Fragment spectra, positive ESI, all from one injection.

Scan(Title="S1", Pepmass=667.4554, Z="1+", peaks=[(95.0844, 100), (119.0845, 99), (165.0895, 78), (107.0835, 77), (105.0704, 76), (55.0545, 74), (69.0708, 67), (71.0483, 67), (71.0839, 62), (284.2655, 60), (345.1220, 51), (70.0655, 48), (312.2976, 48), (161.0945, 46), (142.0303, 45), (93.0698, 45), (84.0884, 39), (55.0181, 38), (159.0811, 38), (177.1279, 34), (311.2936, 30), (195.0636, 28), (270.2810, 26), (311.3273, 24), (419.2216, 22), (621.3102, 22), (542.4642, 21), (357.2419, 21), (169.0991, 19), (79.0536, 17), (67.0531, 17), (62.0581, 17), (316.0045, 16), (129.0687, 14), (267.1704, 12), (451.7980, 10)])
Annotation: Small ions: 105.0704 C8H9+, 93.0698 C7H9+, 79.0536 C6H7+, 70.0655 C4H8N+, 55.0545 C4H7+, 55.0181 C3H3O+. Commonly read as 70.0655 (proline immonium), though other structures fit. It comes off at 531 s.

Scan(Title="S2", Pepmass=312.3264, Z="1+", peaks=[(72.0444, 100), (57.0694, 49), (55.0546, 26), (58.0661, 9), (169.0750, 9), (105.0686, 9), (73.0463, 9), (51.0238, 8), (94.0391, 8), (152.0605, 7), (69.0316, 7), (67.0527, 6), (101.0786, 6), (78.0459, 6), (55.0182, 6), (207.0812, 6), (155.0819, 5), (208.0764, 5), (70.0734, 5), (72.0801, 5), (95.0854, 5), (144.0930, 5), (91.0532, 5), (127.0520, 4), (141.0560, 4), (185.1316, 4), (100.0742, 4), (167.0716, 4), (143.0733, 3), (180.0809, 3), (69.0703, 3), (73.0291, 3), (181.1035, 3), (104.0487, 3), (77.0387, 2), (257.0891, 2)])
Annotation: Ion formula probably C20H42NO+. Confidence 0.88. It comes off at 538 s.
Fragment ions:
- 51.0238 C4H3+
- 55.0182 C3H3O+
- 55.0546 C4H7+
- 57.0694 C4H9+
- 58.0661 C3H8N+
- 72.0444 C3H6NO+
- 72.0801 C4H10N+
- 95.0854 C7H11+

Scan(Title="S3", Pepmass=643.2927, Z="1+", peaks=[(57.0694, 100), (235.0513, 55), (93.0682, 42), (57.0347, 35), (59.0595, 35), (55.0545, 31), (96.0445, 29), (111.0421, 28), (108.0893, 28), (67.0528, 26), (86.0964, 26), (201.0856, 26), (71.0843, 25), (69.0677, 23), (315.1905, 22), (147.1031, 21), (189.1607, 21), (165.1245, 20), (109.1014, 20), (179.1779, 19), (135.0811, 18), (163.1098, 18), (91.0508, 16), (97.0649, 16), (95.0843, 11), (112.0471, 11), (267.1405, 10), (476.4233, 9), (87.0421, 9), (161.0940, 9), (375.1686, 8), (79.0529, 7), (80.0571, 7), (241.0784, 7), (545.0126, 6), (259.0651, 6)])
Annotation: Small ions: 135.0811 C9H11O+, 109.1014 C8H13+, 97.0649 C6H9O+, 96.0445 C5H6NO+, 86.0964 C5H12N+, 59.0595 C2H7N2+, 57.0694 C4H9+, 55.0545 C4H7+. Commonly read as 86.0964 (leucine or isoleucine immonium), though other structures fit. It comes off at 539 s.

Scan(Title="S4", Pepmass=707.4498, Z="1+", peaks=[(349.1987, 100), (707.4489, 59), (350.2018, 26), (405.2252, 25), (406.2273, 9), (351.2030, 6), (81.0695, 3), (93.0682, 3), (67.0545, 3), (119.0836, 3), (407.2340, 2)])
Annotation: Ion formula probably C41H64NaO8+. This ion alone may not settle the call. Confidence 0.79. It comes off at 530 s.
Fragment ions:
- 349.1987 C18H30NaO5+
- 707.4489 C41H64NaO8+ (precursor)

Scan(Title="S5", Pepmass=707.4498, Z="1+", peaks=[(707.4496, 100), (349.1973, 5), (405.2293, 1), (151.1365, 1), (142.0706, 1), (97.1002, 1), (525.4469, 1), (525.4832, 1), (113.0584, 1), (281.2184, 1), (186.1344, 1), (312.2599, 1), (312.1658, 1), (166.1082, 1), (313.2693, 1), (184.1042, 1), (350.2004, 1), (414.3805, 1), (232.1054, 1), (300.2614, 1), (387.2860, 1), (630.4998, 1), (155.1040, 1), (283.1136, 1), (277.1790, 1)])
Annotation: Ion formula probably C41H64NaO8+. This ion alone may not settle the call. It comes off at 531 s.

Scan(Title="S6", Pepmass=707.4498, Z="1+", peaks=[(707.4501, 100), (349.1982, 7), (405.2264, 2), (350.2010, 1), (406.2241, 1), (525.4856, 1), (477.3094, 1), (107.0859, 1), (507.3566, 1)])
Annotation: Likely formula C41H64O8 ([M+Na]+, ion C41H64NaO8+). This ion alone may not settle the call. Confidence 0.72. It comes off at 530 s.
Fragment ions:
- 107.0859 C8H11+
- 349.1982 C18H30NaO5+
- 707.4501 C41H64NaO8+ (precursor)

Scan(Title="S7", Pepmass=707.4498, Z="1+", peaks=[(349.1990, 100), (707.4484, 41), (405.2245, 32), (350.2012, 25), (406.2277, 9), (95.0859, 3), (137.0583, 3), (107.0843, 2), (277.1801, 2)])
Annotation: Ion formula probably C41H64NaO8+. This ion alone may not settle the call. Confidence 0.79. It comes off at 529 s.
Fragment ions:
- 405.2245 C21H34NaO6+
- 707.4484 C41H64NaO8+ (precursor)

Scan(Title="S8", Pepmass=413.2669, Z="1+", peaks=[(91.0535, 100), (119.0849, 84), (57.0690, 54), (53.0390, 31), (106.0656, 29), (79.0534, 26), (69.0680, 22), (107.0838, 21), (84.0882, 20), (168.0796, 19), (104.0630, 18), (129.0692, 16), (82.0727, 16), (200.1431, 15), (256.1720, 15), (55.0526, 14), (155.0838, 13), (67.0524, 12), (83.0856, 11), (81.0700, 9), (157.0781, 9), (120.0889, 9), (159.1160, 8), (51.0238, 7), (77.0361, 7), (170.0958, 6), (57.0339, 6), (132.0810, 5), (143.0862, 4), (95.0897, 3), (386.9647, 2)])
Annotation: Ion formula probably C24H38NaO4+. Confidence 0.66. It comes off at 532 s.
Fragment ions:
- 51.0238 C4H3+
- 53.0390 C4H5+
- 57.0339 C3H5O+
- 57.0690 C4H9+
- 79.0534 C6H7+
- 81.0700 C6H9+
- 83.0856 C6H11+
- 91.0535 C7H7+
- 119.0849 C9H11+
- 129.0692 C10H9+
- 159.1160 C12H15+

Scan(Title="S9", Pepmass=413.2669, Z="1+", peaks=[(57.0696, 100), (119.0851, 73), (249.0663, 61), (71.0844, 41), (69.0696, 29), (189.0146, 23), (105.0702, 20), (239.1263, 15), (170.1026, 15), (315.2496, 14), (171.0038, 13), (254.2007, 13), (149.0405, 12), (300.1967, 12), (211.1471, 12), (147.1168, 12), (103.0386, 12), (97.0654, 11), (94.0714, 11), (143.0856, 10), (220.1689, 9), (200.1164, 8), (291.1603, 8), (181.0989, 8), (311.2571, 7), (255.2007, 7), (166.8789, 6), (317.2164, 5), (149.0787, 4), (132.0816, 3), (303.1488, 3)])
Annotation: Ion formula probably C24H38NaO4+. Confidence 0.66. It comes off at 535 s.
Fragment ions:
- 57.0696 C4H9+
- 69.0696 C5H9+
- 97.0654 C6H9O+
- 103.0386 C4H7O3+
- 105.0702 C8H9+
- 119.0851 C9H11+
- 143.0856 C11H11+
- 147.1168 C11H15+
- 211.1471 C16H19+
- 239.1263 C11H20NaO4+
- 291.1603 C17H23O4+

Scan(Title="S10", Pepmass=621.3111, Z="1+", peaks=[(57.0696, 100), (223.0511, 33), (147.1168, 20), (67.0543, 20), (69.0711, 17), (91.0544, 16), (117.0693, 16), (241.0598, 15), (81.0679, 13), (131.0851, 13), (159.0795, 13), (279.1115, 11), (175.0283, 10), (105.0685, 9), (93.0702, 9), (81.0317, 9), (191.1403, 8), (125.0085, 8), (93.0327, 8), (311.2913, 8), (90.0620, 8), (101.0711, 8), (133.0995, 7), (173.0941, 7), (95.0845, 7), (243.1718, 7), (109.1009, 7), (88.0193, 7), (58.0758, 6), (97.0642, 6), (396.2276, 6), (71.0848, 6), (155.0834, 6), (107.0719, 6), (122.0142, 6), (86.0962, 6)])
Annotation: Likely formula C33H50O7P2 ([M+H]+, ion C33H51O7P2+). This scan alone may not settle the call. Confidence 0.87. It comes off at 539 s.
Fragment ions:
- 57.0696 C4H9+
- 67.0543 C5H7+
- 71.0848 C5H11+
- 91.0544 C7H7+
- 93.0327 C6H5O+
- 93.0702 C7H9+
- 95.0845 C7H11+
- 97.0642 C6H9O+
- 109.1009 C8H13+
- 117.0693 C9H9+
- 131.0851 C10H11+
- 147.1168 C11H15+
- 155.0834 C5H16O3P+
- 159.0795 C11H11O+
- 175.0283 C3H13O4P2+
- 223.0511 C11H12O3P+
- 279.1115 C8H25O6P2+
Chance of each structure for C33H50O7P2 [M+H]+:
- CC(C)(C)c1ccc(OP2OCC3(CO2)COP(=O)(Oc2ccc(C(C)(C)C)cc2C(C)(C)C)OC3)c(C(C)(C)C)c1 10%
- CC(C)(C)c1ccc(OP2(=O)CC3(CO2)COP(=O)(Oc2ccc(C(C)(C)C)cc2C(C)(C)C)OC3)c(C(C)(C)C)c1 (in silico) 3%
- something else 87%

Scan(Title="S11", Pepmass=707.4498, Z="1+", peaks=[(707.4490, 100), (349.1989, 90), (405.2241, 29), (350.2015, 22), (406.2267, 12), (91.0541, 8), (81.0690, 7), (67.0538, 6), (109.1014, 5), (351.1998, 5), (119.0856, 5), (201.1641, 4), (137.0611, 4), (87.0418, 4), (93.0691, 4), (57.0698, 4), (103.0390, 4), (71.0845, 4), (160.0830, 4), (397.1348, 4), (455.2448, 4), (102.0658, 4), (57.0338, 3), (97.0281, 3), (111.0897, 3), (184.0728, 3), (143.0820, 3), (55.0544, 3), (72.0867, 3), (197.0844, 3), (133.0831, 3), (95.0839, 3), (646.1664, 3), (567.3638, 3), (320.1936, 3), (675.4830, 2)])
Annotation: Ion formula probably C41H64NaO8+. This ion alone may not settle the call. Confidence 0.79. It comes off at 531 s.
Fragment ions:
- 57.0698 C4H9+
- 67.0538 C5H7+
- 71.0845 C5H11+
- 81.0690 C6H9+
- 91.0541 C7H7+
- 93.0691 C7H9+
- 103.0390 C4H7O3+
- 109.1014 C8H13+
- 119.0856 C9H11+
- 201.1641 C15H21+
- 351.1998 C16H31O8+
- 405.2241 C21H34NaO6+
- 455.2448 C27H35O6+
- 707.4490 C41H64NaO8+ (precursor)

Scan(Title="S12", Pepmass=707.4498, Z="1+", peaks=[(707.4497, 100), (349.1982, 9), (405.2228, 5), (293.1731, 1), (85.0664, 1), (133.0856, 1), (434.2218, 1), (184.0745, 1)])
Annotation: Likely formula C41H64O8 ([M+Na]+, ion C41H64NaO8+). This ion alone may not settle the call. Confidence 0.72. It comes off at 529 s.
Fragment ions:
- 349.1982 C18H30NaO5+
- 405.2228 C21H34NaO6+
- 707.4497 C41H64NaO8+ (precursor)

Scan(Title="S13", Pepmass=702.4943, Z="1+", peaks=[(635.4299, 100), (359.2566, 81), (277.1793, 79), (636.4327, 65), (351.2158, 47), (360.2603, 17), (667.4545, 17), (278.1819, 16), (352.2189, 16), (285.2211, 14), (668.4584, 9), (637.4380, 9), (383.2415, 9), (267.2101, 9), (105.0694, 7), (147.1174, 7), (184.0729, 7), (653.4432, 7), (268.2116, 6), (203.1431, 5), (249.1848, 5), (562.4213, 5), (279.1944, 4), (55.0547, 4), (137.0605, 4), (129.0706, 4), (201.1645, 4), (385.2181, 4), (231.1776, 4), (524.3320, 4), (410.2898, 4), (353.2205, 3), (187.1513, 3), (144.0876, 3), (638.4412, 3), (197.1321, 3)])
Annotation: Likely formula C41H64O8 ([M+NH4]+, ion C41H68NO8+). Class: Prenol lipids. Confidence 0.78. It comes off at 530 s.
Fragment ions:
- 55.0547 C4H7+
- 105.0694 C8H9+
- 129.0706 C10H9+
- 137.0605 C8H9O2+
- 147.1174 C11H15+
- 201.1645 C15H21+
- 203.1431 C14H19O+
- 249.1848 C16H25O2+
- 267.2101 C20H27+
- 277.1793 C17H25O3+
- 279.1944 C17H27O3+
- 285.2211 C20H29O+
- 351.2158 C20H31O5+
- 359.2566 C23H35O3+
- 383.2415 C21H35O6+
- 635.4299 C40H59O6+
- 653.4432 C40H61O7+
- 667.4545 C41H63O7+

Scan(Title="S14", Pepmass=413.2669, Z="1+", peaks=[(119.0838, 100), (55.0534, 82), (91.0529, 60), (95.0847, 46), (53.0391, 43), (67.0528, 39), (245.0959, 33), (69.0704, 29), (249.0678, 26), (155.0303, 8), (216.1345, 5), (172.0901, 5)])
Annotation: Ion formula probably C24H38NaO4+. Confidence 0.70. It comes off at 533 s.
Fragment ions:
- 53.0391 C4H5+
- 55.0534 C4H7+
- 69.0704 C5H9+
- 95.0847 C7H11+

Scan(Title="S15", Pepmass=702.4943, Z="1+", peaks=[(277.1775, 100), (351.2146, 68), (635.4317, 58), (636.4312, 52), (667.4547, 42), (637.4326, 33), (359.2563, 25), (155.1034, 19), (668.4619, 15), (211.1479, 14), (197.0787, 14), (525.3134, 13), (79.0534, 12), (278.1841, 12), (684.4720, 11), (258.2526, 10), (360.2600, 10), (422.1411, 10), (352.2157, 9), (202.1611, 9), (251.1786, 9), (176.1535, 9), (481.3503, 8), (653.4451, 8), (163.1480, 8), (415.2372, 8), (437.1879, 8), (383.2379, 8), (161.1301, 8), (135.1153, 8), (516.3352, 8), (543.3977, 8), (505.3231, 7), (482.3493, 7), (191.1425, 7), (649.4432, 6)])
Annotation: Ion formula probably C41H68NO8+. This scan alone may not settle the call. Confidence 0.79. It comes off at 531 s.
Fragment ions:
- 79.0534 C6H7+
- 163.1480 C12H19+
- 191.1425 C13H19O+
- 211.1479 C16H19+
- 251.1786 C19H23+
- 351.2146 C20H31O5+
- 359.2563 C23H35O3+
- 383.2379 C28H31O+
- 481.3503 C28H49O6+
- 482.3493 C27H48NO6+
- 635.4317 C40H59O6+
- 637.4326 C39H59NO6+•
- 649.4432 C41H61O6+
- 667.4547 C41H63O7+
- 668.4619 C41H64O7+•

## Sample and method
Sample origin: Tunicata
Mass spectrometer: 6545 Q-TOF LC/MS
Preparation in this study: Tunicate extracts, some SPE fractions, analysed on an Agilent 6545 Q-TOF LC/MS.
Method: Agilent 6545 Q-TOF LC/MS
Material: tunicate
Dataset: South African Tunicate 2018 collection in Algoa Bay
